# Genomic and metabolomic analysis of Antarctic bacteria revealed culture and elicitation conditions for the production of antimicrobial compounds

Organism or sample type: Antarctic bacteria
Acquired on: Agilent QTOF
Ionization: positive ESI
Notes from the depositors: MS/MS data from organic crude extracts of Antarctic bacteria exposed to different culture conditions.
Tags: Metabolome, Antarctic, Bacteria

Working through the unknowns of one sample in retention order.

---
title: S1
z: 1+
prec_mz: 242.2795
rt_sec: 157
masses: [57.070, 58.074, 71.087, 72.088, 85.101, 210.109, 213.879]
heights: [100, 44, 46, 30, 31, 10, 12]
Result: No annotation.

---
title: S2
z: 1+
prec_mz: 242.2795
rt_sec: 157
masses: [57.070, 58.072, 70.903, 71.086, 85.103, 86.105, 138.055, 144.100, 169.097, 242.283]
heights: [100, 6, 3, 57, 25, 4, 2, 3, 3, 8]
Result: Not annotated.

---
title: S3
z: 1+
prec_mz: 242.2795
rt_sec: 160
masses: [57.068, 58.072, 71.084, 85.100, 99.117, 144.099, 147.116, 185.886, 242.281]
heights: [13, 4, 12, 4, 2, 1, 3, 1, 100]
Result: No confident match or formula.

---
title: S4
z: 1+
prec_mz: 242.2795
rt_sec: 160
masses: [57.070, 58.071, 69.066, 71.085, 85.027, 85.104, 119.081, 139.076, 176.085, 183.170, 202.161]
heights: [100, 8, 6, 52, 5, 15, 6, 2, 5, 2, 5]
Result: Unknown.

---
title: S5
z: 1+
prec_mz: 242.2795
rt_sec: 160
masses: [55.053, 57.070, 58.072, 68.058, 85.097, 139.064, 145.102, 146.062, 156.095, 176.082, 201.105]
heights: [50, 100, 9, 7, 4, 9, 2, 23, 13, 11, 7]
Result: No confident match or formula.

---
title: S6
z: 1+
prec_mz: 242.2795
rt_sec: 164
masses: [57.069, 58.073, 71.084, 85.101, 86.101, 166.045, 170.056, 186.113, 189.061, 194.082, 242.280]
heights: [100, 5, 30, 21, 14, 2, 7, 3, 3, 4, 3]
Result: Unknown.

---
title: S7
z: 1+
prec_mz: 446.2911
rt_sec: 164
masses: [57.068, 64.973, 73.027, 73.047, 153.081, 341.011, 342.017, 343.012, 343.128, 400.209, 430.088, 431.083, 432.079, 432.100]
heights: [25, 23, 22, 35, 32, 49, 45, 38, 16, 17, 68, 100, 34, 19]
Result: Low-mass fragments fit 73.027 C3H5O2+, 57.068 C4H9+.

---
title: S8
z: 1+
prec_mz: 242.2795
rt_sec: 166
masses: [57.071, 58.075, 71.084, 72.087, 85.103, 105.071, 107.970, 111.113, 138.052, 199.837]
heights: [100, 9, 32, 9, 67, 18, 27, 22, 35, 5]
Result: No annotation.

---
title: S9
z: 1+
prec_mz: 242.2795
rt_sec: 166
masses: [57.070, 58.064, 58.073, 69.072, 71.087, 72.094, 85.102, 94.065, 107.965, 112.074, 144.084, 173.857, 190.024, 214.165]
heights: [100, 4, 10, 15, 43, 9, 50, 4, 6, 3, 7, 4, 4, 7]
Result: Unknown.

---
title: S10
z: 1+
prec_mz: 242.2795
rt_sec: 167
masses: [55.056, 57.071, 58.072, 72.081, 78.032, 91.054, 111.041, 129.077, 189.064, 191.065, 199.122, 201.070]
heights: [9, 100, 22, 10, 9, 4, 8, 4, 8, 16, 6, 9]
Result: No confident match or formula.

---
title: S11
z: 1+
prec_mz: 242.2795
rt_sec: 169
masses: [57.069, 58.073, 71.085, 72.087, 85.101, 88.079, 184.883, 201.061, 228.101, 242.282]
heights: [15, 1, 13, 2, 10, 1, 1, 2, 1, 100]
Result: Not annotated.

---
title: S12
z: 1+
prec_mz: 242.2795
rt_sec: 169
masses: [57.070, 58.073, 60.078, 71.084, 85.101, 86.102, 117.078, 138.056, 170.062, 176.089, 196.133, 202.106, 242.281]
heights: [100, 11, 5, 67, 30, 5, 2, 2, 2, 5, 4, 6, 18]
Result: Unknown.

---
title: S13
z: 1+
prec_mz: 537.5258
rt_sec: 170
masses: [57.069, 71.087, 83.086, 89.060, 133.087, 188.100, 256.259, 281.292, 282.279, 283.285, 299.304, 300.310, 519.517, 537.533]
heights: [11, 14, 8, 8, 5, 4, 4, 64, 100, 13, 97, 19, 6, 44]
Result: Low-mass fragments fit 89.060 C4H9O2+, 83.086 C6H11+, 71.087 C5H11+, 57.069 C4H9+.

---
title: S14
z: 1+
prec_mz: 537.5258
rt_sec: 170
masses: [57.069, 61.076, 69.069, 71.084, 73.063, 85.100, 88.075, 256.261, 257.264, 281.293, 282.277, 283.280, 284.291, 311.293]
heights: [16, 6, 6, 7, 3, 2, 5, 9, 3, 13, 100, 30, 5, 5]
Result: Low-mass fragments fit 71.084 C5H11+, 69.069 C5H9+, 61.076 C2H9N2+, 57.069 C4H9+.

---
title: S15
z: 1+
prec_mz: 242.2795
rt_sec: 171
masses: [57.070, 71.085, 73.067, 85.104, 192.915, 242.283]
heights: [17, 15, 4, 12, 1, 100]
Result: Not annotated.

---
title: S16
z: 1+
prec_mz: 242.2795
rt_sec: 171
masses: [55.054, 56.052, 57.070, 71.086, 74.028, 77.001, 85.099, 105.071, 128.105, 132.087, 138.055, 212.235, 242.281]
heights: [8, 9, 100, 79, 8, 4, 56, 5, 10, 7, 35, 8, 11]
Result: No annotation.

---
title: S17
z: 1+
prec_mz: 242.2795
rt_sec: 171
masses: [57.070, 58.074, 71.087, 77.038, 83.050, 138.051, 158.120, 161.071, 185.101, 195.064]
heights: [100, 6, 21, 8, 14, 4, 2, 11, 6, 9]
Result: Unassigned.

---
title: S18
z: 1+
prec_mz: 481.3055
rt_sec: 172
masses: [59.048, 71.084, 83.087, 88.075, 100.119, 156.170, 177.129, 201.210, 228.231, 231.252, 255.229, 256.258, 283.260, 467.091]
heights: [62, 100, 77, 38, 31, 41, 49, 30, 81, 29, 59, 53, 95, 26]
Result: Low-mass fragments fit 88.075 C4H10NO+, 71.084 C5H11+, 59.048 C3H7O+.

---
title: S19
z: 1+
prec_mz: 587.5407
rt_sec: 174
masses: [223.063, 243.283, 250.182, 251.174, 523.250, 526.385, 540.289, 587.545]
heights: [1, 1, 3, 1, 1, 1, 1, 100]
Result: The ion is C36H72N2NaO2+. Another ion of the same compound would help confirm this.

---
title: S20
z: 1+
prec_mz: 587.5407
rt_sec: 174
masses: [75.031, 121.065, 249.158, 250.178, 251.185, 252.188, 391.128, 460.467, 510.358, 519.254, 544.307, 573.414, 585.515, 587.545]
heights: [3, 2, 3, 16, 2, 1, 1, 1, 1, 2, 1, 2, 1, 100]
ann: [null, "C8H9O+", null, null, null, null, null, null, null, null, null, null, null, "C36H72N2NaO2+ (precursor)"]
Result: Tentatively N-[2-(hexadecanoylamino)ethyl]octadecanamide, CCCCCCCCCCCCCCCCCC(=O)NCCNC(=O)CCCCCCCCCCCCCCC or a related isomer (C36H72N2O2, [M+Na]+). Another ion of the same compound would help confirm this. (p = 0.55)

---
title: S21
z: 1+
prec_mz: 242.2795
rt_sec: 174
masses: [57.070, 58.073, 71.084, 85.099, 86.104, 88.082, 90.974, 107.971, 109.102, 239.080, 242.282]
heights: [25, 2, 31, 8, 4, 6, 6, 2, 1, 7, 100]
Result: Unassigned.

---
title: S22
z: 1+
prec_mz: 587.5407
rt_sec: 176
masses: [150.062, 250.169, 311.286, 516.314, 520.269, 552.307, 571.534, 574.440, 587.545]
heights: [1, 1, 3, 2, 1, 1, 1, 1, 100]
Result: Best ion formula, uncertain: C36H72N2NaO2+. Another ion of the same compound would help confirm this.

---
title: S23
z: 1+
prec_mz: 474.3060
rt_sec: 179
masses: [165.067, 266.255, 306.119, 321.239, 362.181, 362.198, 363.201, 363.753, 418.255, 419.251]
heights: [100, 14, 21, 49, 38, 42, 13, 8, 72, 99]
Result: Best ion formula, uncertain: C28H45NO3P+. A better scan would help confirm this.

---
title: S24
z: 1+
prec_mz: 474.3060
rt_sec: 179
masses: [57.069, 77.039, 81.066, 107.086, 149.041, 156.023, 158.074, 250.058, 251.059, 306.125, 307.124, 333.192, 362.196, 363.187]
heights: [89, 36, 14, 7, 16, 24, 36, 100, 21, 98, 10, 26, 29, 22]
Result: Best ion formula, uncertain: C28H45NO3P+. A better scan would help confirm this.

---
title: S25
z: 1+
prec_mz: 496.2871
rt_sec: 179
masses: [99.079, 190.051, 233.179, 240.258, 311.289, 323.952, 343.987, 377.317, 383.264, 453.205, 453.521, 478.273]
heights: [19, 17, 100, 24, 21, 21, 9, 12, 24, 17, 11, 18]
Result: Formula candidates: C30H42NO3S+ 0.24. Mass differences fit H2O to 478.273.

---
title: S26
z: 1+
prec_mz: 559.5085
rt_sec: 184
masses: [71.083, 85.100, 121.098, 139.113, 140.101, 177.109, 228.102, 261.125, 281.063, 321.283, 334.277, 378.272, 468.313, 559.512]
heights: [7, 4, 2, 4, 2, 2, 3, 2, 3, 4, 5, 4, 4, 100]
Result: Low-mass fragments fit 139.113 C9H15O+, 85.100 C6H13+.

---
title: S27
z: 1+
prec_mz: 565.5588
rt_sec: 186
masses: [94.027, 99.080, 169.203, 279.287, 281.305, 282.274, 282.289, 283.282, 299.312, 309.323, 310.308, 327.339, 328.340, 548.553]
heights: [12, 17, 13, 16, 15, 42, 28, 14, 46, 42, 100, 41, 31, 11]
ann: [null, "C6H11O+", null, null, null, null, null, null, null, "C20H41N2+", "C20H40NO+", "C20H43N2O+", null, null]
Result: Tentatively N-[2-(hexadecanoylamino)ethyl]octadecanamide, CCCCCCCCCCCCCCCCCC(=O)NCCNC(=O)CCCCCCCCCCCCCCC or a related isomer (C36H72N2O2, [M+H]+). A better scan would help confirm this. (p = 0.69).
Ranked candidates for C36H72N2O2 [M+H]+: 0.69 N-[2-(hexadecanoylamino)ethyl]octadecanamide, CCCCCCCCCCCCCCCCCC(=O)NCCNC(=O)CCCCCCCCCCCCCCC; 0.31 none of these

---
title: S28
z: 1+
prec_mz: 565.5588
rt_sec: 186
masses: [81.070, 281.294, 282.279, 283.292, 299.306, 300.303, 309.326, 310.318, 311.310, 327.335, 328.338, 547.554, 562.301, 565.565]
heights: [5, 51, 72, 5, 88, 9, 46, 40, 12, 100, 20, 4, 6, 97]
ann: ["C6H9+", "C18H37N2+", "C18H36NO+", null, "C18H39N2O+", null, "C20H41N2+", null, null, "C20H43N2O+", null, "C36H71N2O+ (loss of H2O)", null, "C36H73N2O2+ (precursor)"]
Result: Tentatively N-[2-(hexadecanoylamino)ethyl]octadecanamide, CCCCCCCCCCCCCCCCCC(=O)NCCNC(=O)CCCCCCCCCCCCCCC or a related isomer (C36H72N2O2, [M+H]+). (p = 0.52).
Ranked candidates for C36H72N2O2 [M+H]+: 0.52 N-[2-(hexadecanoylamino)ethyl]octadecanamide, CCCCCCCCCCCCCCCCCC(=O)NCCNC(=O)CCCCCCCCCCCCCCC; 0.48 none of these

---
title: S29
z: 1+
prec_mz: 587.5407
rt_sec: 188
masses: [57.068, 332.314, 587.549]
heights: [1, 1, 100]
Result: The ion is C36H72N2NaO2+. Another ion of the same compound would help confirm this.
